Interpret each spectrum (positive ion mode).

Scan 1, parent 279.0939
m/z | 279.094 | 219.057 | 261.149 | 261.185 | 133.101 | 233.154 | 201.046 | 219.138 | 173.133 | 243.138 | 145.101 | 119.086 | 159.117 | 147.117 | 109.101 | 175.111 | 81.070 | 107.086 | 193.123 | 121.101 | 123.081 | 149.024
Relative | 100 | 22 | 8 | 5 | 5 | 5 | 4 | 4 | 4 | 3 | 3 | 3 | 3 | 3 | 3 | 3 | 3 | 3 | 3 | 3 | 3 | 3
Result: Tentative composition C18H16OP+. Retention 8.5 min.

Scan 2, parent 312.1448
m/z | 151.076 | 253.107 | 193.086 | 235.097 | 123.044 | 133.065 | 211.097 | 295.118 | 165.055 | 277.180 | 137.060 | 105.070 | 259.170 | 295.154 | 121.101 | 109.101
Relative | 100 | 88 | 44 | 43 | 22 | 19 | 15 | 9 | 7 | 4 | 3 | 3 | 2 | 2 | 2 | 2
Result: [M+NH4]+ of C15H18O6; a weak lead is 3-(3,4-diacetyloxyphenyl)propyl acetate, CC(=O)OCCCc1ccc(OC(C)=O)c(OC(C)=O)c1 or something close to it. Retention 8.5 min.
Candidates for C15H18O6 [M+NH4]+, with the chance of each: 3-(3,4-diacetyloxyphenyl)propyl acetate, CC(=O)OCCCc1ccc(OC(C)=O)c(OC(C)=O)c1: 16%; something else: 84%
Peaks: 295.118 C15H19O6+ (NH3 lost); 253.107 C13H17O5+ (C2H5NO lost); 235.097 C13H15O4+ (C2H7NO2 lost); 211.097 C11H15O4+; 193.086 C11H13O3+; 165.055 C9H9O3+; 151.076 C9H11O2+; 133.065 C9H9O+; 123.044 C7H7O2+

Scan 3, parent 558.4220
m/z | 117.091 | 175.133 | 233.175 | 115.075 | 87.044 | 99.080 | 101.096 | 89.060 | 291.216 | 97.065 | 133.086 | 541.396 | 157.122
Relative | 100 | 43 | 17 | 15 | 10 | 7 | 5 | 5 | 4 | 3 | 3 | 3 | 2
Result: [M+NH4]+ of C27H56O10; best candidate, uncertain: PPG (9), CC(O)COC(C)COC(C)COC(C)COC(C)COC(C)COC(C)COC(C)COC(C)CO. Retention 8.5 min.
Candidates for C27H56O10 [M+NH4]+, with the chance of each: PPG (9), CC(O)COC(C)COC(C)COC(C)COC(C)COC(C)COC(C)COC(C)COC(C)CO: 66%; something else: 34%
Peaks: 291.216 C15H31O5+; 233.175 C12H25O4+; 175.133 C9H19O3+; 117.091 C6H13O2+; 115.075 C6H11O2+; 101.096 C6H13O+; 99.080 C6H11O+; 89.060 C4H9O2+; 87.044 C4H7O2+

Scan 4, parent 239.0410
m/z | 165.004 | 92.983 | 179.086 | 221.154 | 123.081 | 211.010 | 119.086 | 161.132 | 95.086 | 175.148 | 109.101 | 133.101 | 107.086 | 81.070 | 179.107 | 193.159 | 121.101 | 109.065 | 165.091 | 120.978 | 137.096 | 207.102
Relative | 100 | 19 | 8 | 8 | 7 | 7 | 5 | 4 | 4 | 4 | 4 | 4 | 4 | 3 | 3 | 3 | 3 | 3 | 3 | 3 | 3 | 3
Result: Tentative composition C8H15O4S2+. Another ion of the same compound would help confirm this. Retention 8.5 min.
Peaks: 211.010 C6H11O4S2+ (C2H4 lost); 165.004 C5H9O2S2+ (C3H6O2 lost); 123.081 C8H11O+; 109.101 C8H13+; 95.086 C7H11+; 92.983 C2H5S2+

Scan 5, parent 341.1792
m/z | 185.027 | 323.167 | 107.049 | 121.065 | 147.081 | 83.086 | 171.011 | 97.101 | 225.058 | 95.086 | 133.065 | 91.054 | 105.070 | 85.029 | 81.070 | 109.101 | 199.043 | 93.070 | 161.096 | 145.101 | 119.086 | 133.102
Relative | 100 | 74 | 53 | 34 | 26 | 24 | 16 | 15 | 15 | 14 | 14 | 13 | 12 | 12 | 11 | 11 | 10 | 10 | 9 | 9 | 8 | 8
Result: Tentative composition C18H29O4S+. Retention 8.5 min.
Peaks: 323.167 C18H27O3S+ (H2O lost); 225.058 C11H13O3S+; 199.043 C9H11O3S+; 185.027 C8H9O3S+; 171.011 C7H7O3S+; 161.096 C11H13O+; 147.081 C10H11O+; 145.101 C11H13+; 133.102 C10H13+; 133.065 C9H9O+; 121.065 C8H9O+; 119.086 C9H11+; 109.101 C8H13+; 107.049 C7H7O+; 105.070 C8H9+; 97.101 C7H13+; 95.086 C7H11+; 93.070 C7H9+; 91.054 C7H7+; 85.029 C4H5O2+; 83.086 C6H11+; 81.070 C6H9+

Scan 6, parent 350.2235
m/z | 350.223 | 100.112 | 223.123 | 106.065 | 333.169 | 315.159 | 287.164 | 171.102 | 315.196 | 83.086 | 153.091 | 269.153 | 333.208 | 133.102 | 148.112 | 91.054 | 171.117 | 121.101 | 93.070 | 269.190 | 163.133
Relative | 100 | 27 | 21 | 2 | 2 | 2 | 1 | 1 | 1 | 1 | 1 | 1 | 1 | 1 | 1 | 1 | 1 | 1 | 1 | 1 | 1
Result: Tentative composition C22H28N3O+. A better scan would help confirm this. Retention 8.5 min.
Peaks: 350.223 C22H28N3O+ (precursor); 223.123 C15H15N2+; 106.065 C7H8N+; 100.112 C6H14N+

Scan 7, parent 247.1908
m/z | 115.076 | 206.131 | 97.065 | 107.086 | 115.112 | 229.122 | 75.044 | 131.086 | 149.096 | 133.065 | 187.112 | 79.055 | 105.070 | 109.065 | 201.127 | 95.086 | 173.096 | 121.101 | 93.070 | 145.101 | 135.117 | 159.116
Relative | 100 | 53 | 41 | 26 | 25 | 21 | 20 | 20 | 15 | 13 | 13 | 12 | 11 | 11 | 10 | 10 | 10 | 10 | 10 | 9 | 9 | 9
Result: Likely formula C13H26O4 ([M+H]+, ion C13H27O4+). Retention 8.6 min.
Peaks: 159.116 C12H15+ (CH12O4 lost); 149.096 C10H13O+ (C3H14O3 lost); 145.101 C11H13+; 135.117 C10H15+; 131.086 C10H11+; 121.101 C9H13+; 115.112 C7H15O+; 115.076 C6H11O2+; 109.065 C7H9O+; 107.086 C8H11+; 105.070 C8H9+; 97.065 C6H9O+; 95.086 C7H11+; 93.070 C7H9+; 79.055 C6H7+; 75.044 C3H7O2+

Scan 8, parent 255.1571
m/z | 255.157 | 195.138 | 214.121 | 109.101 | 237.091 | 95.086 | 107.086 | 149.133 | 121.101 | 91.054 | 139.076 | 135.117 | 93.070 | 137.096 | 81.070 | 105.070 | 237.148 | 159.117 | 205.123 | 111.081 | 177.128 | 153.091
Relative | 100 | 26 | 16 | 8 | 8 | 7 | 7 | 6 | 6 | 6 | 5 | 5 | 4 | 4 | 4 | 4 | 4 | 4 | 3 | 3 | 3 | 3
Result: Likely formula C12H24O4 ([M+Na]+, ion C12H24NaO4+). Retention 8.6 min.
Peaks: 255.157 C12H24NaO4+ (precursor); 195.138 C12H19O2+ (H5NaO2 lost); 177.128 C12H17O+ (H7NaO3 lost); 159.117 C12H15+ (H9NaO4 lost); 153.091 C9H13O2+; 149.133 C11H17+; 139.076 C8H11O2+; 137.096 C9H13O+; 135.117 C10H15+; 121.101 C9H13+; 111.081 C7H11O+; 109.101 C8H13+; 107.086 C8H11+; 105.070 C8H9+; 95.086 C7H11+; 93.070 C7H9+; 91.054 C7H7+; 81.070 C6H9+

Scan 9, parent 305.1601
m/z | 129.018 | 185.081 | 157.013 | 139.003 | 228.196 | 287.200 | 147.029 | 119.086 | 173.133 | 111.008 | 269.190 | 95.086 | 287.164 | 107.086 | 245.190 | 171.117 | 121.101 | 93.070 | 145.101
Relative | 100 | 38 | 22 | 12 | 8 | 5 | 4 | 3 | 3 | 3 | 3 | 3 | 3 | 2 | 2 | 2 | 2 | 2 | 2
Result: [M+H]+ of C14H24O7; a weak lead is 1,3-Dibutyl citrate, CCCCOC(=O)CC(O)(CC(=O)OCCCC)C(=O)O or something close to it. Retention 8.6 min.
Peaks: 185.081 C9H13O4+; 157.013 C6H5O5+; 147.029 C5H7O5+; 129.018 C5H5O4+

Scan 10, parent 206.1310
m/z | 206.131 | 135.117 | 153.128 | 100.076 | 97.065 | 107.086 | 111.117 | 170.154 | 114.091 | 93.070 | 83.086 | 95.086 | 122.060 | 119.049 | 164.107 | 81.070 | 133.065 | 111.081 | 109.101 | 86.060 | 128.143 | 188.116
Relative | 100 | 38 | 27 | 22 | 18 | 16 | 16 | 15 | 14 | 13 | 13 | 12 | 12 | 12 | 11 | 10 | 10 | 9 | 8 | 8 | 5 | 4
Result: Tentative composition C10H21ClNO+. Retention 8.6 min.
Peaks: 206.131 C10H21ClNO+ (precursor); 170.154 C10H20NO+ (HCl lost); 128.143 C8H18N+ (C2H3ClO lost); 114.091 C6H12NO+ (C4H9Cl lost); 111.117 C8H15+ (C2H6ClNO lost); 111.081 C7H11O+ (C3H10ClN lost); 109.101 C8H13+ (C2H8ClNO lost); 107.086 C8H11+ (C2H10ClNO lost); 100.076 C5H10NO+; 97.065 C6H9O+; 95.086 C7H11+; 93.070 C7H9+; 86.060 C4H8NO+; 83.086 C6H11+; 81.070 C6H9+

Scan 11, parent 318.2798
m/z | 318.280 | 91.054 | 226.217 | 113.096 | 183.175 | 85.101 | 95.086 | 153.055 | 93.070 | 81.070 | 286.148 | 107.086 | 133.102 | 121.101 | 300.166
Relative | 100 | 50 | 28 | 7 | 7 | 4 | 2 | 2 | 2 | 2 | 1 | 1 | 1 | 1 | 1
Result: Likely formula C21H36NO ([M]+, ion C21H36NO+). Class: Benzene and substituted derivatives. Retention 8.6 min.
Candidates for C21H36NO [M]+, with the chance of each: CCCCCCC(=O)CCCCC[N+](C)(C)Cc1ccccc1 (in silico): 18%; something else: 82%
Peaks: 318.280 C21H36NO+ (precursor); 226.217 C14H28NO+ (C7H8 lost); 183.175 C12H23O+; 113.096 C7H13O+; 95.086 C7H11+; 91.054 C7H7+; 85.101 C6H13+

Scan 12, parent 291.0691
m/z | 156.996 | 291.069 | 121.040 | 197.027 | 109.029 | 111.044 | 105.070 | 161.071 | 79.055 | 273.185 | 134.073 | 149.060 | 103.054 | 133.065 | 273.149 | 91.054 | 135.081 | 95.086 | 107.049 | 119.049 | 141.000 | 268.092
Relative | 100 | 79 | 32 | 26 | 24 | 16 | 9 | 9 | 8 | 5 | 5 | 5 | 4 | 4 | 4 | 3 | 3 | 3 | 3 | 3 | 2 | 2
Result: [M+H]+ of C15H14O4S; a weak lead is 4-((4-(Allyloxy)phenyl)sulfonyl)phenol, C=CCOc1ccc(S(=O)(=O)c2ccc(O)cc2)cc1 or something close to it. Retention 8.6 min.
Candidates for C15H14O4S [M+H]+, with the chance of each: 4-((4-(Allyloxy)phenyl)sulfonyl)phenol, C=CCOc1ccc(S(=O)(=O)c2ccc(O)cc2)cc1: 18%; 4-(4-hydroxyphenyl)sulfonyl-2-prop-2-enylphenol, C=CCc1cc(S(=O)(=O)c2ccc(O)cc2)ccc1O: 10%; something else: 72%
Peaks: 291.069 C15H15O4S+ (precursor); 197.027 C9H9O3S+ (C6H6O lost); 156.996 C6H5O3S+; 149.060 C9H9O2+; 133.065 C9H9O+; 111.044 C6H7O2+; 109.029 C6H5O2+; 105.070 C8H9+; 103.054 C8H7+; 79.055 C6H7+

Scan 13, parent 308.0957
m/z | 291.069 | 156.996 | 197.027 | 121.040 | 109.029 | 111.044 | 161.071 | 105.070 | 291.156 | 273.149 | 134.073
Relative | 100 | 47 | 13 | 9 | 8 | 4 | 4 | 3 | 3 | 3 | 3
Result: Likely formula C15H14O4S ([M+NH4]+, ion C15H18NO4S+). Retention 8.7 min.
Candidates for C15H14O4S [M+NH4]+, with the chance of each: 4-((4-(Allyloxy)phenyl)sulfonyl)phenol, C=CCOc1ccc(S(=O)(=O)c2ccc(O)cc2)cc1: 10%; 4-(4-hydroxyphenyl)sulfonyl-2-prop-2-enylphenol, C=CCc1cc(S(=O)(=O)c2ccc(O)cc2)ccc1O: 5%; something else: 85%
Peaks: 291.069 C15H15O4S+ (NH3 lost); 197.027 C9H9O3S+; 156.996 C6H5O3S+; 111.044 C6H7O2+; 109.029 C6H5O2+

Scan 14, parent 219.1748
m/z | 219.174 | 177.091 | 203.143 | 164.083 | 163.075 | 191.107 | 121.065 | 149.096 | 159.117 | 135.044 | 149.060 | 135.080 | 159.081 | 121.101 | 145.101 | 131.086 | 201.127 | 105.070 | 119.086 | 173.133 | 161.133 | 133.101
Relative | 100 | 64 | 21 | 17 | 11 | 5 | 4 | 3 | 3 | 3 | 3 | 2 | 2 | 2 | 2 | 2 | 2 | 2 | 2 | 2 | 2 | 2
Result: Composition C15H23O+; not identified further. Retention 8.7 min.

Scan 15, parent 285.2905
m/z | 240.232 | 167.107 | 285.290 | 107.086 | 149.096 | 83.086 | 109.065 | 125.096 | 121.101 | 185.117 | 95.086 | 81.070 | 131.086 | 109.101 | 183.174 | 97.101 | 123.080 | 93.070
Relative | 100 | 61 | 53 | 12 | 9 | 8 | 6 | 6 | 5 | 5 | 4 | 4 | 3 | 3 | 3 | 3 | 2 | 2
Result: Likely N-[3-(Dimethylamino)propyl]dodecanamide, CCCCCCCCCCCC(=O)NCCCN(C)C or a close isomer (C17H36N2O, [M+H]+). Retention 8.7 min.
Candidates for C17H36N2O [M+H]+, with the chance of each: N-[3-(Dimethylamino)propyl]dodecanamide, CCCCCCCCCCCC(=O)NCCCN(C)C: 70%; something else: 30%
Peaks: 285.290 C17H37N2O+ (precursor); 240.232 C15H30NO+ (C2H7N lost); 125.096 C8H13O+; 121.101 C9H13+; 109.065 C7H9O+; 107.086 C8H11+; 83.086 C6H11+

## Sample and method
Source given for the study: environmental samples
Mass spectrometer: Q Exactive
Preparation in this study: DOM extracted from seawater by solid-phase extraction (PPL cartridges); analysed by LC-MS on a Q Exactive.
Method: Q Exactive LC-MS
Setting: coral reef
Extract: solid-phase extraction (PPL)
Material: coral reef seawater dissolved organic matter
Title: DOM - Curacao Coral Reef
Tags: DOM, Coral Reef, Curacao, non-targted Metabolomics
